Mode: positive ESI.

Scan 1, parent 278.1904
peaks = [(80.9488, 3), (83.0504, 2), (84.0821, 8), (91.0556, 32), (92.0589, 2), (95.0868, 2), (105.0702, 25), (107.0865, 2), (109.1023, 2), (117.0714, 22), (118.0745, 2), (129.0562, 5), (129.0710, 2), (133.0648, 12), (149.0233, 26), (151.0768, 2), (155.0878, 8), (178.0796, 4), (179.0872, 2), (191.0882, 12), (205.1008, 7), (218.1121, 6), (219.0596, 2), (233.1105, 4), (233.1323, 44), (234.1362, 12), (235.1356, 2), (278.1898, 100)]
The ion is C20H24N+. This scan alone may not settle the call. Elutes at 287 s.

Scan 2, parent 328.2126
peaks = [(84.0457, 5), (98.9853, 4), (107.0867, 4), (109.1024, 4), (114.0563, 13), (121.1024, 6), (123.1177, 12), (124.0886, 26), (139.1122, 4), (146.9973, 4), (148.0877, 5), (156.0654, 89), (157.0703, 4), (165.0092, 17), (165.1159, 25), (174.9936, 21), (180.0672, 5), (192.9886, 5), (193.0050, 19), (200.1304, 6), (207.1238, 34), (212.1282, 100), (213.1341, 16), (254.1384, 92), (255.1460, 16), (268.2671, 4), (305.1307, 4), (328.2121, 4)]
Ion formula probably C17H30NO5+. This scan alone may not settle the call. Elutes at 288 s.
Annotated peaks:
  328.2121 = precursor
  254.1384 = C13H20NO4+
  212.1282 = C11H18NO3+
  207.1238 = C9H19O5+
  165.1159 = C10H15NO+•
  156.0654 = C7H10NO3+
  139.1122 = C9H15O+
  123.1177 = C9H15+
  121.1024 = C9H13+
  109.1024 = C8H13+

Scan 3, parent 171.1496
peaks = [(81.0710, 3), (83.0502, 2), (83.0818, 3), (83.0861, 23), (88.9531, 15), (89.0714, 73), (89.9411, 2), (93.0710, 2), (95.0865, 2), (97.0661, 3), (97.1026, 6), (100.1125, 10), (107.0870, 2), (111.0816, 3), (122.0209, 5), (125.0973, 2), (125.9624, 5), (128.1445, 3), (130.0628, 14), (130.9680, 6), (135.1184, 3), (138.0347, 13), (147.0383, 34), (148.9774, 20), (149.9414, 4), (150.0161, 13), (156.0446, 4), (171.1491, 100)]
Ion C9H19N2O+, likely [M+H]+ of C9H18N2O; structure open. Elutes at 288 s.

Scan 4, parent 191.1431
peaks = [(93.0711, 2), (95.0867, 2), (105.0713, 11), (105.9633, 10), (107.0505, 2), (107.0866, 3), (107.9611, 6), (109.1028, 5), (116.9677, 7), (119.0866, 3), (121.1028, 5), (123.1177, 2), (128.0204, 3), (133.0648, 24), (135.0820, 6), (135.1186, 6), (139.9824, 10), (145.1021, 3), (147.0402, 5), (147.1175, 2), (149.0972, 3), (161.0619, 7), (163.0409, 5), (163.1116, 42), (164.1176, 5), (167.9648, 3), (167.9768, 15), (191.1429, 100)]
Ion formula probably C13H19O+. Elutes at 289 s.

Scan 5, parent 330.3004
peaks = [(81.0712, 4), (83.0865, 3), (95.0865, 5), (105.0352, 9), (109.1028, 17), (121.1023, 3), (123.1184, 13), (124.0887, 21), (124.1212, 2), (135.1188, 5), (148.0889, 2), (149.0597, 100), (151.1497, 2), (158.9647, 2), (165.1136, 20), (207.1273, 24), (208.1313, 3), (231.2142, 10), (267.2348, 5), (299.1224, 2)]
Ion formula probably C19H40NO3+. Elutes at 289 s.

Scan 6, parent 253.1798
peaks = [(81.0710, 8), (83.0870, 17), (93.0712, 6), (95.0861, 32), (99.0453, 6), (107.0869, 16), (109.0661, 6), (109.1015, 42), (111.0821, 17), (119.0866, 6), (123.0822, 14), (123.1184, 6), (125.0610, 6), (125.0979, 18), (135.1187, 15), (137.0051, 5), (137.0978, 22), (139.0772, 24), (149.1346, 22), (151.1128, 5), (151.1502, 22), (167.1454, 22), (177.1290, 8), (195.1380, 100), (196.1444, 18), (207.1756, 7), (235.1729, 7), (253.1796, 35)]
The ion is C15H25O3+. This scan alone may not settle the call. Elutes at 290 s.

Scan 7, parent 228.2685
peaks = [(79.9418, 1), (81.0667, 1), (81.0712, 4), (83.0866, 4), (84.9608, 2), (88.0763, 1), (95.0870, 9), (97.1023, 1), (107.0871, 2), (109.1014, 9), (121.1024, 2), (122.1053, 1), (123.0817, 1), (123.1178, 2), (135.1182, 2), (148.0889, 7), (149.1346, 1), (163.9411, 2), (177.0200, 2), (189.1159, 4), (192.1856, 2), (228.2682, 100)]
Ion formula probably C15H34N+. This scan alone may not settle the call. Elutes at 290 s.

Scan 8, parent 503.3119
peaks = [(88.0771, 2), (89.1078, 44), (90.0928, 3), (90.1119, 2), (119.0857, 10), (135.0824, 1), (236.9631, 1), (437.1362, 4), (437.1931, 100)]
Small ions: 119.0857 C9H11+, 89.1078 C4H13N2+. Formula: undetermined. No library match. Elutes at 292 s.

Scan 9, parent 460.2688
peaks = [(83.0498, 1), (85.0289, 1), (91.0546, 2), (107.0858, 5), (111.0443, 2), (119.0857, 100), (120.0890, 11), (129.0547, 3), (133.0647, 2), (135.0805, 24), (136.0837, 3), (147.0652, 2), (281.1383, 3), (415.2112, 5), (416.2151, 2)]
Ion C26H38NO6+, likely [M+NH4]+ of C26H34O6; structure open. This scan alone may not settle the call. Elutes at 293 s.
Annotated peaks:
  415.2112 = C24H31O6+
  135.0805 = C9H11O+
  119.0857 = C9H11+
  107.0858 = C8H11+

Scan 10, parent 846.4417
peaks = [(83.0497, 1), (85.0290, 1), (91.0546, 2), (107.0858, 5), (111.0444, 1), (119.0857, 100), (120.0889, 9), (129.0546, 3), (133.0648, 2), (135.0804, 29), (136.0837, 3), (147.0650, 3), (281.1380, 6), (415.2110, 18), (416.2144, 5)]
Small ions: 119.0857 C9H11+, 107.0858 C8H11+. Formula: undetermined. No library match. Elutes at 293 s.

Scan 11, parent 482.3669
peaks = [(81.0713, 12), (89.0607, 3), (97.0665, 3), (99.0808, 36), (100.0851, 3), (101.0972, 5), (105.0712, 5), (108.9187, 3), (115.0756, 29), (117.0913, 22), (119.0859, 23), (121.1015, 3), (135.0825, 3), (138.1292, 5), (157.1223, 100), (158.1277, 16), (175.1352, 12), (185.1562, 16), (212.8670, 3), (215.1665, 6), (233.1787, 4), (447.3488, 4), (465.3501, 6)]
Ion C24H52NO8+, likely [M+NH4]+ of C24H48O8; structure open. Likely class: Organooxygen compounds. Elutes at 294 s.
Annotated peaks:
  175.1352 = C12H17N+•
  157.1223 = C9H17O2+
  119.0859 = C9H11+
  117.0913 = C6H13O2+
  115.0756 = C6H11O2+
  105.0712 = C8H9+
  101.0972 = C6H13O+
  99.0808 = C6H11O+
Candidates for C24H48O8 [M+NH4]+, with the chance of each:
  0.18 C=CCOCC(C)OCC(C)OCC(C)OCC(C)OCC(C)OCC(C)OCC(C)O (in silico)
  0.03 C=CCOC(C)COC(C)COC(C)COC(C)COC(C)COC(C)COC(C)CO (in silico)
  0.79 something else

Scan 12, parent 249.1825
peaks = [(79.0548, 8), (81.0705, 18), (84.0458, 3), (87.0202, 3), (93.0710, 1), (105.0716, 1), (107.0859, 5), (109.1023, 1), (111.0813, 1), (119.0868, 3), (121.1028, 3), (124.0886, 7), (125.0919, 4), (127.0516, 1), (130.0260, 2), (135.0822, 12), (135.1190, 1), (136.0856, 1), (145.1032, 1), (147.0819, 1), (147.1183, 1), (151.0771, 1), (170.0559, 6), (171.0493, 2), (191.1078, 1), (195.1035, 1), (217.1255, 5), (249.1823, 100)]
Ion C14H26NaO2+, likely [M+Na]+ of C14H26O2; structure open. This ion alone may not settle the call. Elutes at 295 s.
Annotated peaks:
  249.1823 = precursor
  119.0868 = C9H11+
  111.0813 = C7H11O+
  109.1023 = C8H13+
  107.0859 = C8H11+
  93.0710 = C7H9+
  81.0705 = C6H9+
  79.0548 = C6H7+

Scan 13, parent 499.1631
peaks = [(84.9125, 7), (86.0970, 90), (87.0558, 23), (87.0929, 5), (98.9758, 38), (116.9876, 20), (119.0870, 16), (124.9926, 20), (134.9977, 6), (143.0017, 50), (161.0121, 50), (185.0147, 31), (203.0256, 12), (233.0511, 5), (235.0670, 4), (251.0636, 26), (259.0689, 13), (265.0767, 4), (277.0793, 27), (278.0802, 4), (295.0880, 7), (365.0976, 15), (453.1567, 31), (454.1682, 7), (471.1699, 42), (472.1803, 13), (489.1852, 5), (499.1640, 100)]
Neutral losses: CO to 471.1699. Small ions: 87.0558 C3H7N2O+, 86.0970 C5H12N+. Often a marker: 86.0970 (leucine or isoleucine immonium); isomers are possible. Formula: undetermined. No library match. Elutes at 295 s.

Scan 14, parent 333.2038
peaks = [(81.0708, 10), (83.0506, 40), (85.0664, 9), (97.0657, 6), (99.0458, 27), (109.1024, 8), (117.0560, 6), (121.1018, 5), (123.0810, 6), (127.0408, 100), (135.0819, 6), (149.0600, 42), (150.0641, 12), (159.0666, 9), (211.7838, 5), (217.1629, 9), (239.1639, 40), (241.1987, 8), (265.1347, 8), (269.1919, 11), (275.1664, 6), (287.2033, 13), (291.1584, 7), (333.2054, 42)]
The ion is C18H30NaO4+. This ion alone may not settle the call. Elutes at 297 s.

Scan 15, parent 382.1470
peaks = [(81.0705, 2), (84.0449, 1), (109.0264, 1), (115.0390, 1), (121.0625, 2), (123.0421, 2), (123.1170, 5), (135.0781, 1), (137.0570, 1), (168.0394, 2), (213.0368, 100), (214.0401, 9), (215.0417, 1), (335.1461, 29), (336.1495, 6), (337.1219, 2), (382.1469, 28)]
Ion formula probably C16H25NNaO8+. Elutes at 298 s.
Annotated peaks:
  382.1469 = precursor
  213.0368 = C7H10NaO6+
  123.1170 = C9H15+

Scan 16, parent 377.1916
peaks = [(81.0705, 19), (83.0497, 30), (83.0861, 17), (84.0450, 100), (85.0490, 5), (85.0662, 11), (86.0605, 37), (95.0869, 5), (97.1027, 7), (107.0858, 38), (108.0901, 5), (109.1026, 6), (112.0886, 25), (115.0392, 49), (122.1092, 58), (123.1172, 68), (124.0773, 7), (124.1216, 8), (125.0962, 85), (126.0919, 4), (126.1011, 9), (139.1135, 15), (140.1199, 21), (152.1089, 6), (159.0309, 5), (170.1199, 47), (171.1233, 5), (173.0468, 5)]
Ion formula probably C16H29N2O8+. The call may need more than this one scan. Elutes at 298 s.
Annotated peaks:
  126.0919 = C7H12NO+
  125.0962 = C8H13O+
  123.1172 = C9H15+
  115.0392 = C5H7O3+
  107.0858 = C8H11+
  86.0605 = C4H8NO+
  84.0450 = C4H6NO+
  83.0861 = C6H11+
  83.0497 = C5H7O+
  81.0705 = C6H9+

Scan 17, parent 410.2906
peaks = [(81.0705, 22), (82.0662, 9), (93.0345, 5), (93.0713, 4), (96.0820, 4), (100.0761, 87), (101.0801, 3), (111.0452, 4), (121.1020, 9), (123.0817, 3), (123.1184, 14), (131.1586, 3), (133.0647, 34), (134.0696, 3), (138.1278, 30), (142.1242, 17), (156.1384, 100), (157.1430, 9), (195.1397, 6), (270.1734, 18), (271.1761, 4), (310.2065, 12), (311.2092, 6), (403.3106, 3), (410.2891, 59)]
Ranked ion formulas (unconfirmed): C23H40NO5+ (53% of fragment height). Assuming C23H40NO5+: peaks explained: 156.1384 C9H18NO+, 138.1278 C9H16N+, 133.0647 C9H9O+, 121.1020 C9H13+, 100.0761 C5H10NO+, 96.0820 C6H10N+, 93.0345 C6H5O+, 82.0662 C5H8N+, 81.0705 C6H9+. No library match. Elutes at 300 s.

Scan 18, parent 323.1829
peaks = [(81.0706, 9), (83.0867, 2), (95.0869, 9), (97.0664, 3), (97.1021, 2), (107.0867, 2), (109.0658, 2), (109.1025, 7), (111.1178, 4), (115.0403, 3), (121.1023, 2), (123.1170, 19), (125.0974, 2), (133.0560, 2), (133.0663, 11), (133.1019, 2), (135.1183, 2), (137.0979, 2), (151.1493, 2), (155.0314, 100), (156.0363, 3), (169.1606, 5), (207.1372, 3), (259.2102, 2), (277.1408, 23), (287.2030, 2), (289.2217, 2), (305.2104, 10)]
Ion formula probably C16H28NaO5+. This ion alone may not settle the call. Elutes at 303 s.
Annotated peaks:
  277.1408 = C14H22NaO4+
  155.0314 = C5H8NaO4+
  123.1170 = C9H15+
  81.0706 = C6H9+

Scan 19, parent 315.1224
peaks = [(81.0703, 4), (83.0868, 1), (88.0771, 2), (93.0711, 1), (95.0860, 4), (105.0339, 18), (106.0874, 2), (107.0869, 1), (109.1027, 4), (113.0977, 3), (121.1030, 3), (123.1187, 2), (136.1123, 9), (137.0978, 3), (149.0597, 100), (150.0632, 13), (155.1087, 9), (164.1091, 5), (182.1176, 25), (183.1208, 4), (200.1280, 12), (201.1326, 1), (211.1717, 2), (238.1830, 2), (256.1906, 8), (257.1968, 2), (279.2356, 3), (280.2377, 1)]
[M+H]+ of C18H18O5, probably Diethylene glycol dibenzoate, O=C(OCCOCCOC(=O)c1ccccc1)c1ccccc1. Elutes at 304 s.
Annotated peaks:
  149.0597 = C9H9O2+ (*CCOC(=O)c1ccccc1)
  105.0339 = C7H5O+ benzoyl
  95.0860 = C7H11+
Candidates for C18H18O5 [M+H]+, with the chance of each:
  0.83 Diethylene glycol dibenzoate, O=C(OCCOCCOC(=O)c1ccccc1)c1ccccc1
  0.17 something else

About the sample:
Species named by the depositors: Bike
Acquired on: Q Exactive
Study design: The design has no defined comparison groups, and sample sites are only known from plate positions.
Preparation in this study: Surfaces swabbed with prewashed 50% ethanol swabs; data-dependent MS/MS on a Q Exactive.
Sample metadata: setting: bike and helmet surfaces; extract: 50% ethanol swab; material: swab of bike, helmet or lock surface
Title: Wide MS Course Human Habitat Group 1
Accession: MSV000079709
